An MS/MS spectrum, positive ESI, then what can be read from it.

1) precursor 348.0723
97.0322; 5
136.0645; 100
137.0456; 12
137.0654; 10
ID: Composition C10H15N5O7P+; not identified further. A better scan would help confirm this. RT = 48 s

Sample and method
Organism: Mus musculus
Mass spectrometer: impact
Sample: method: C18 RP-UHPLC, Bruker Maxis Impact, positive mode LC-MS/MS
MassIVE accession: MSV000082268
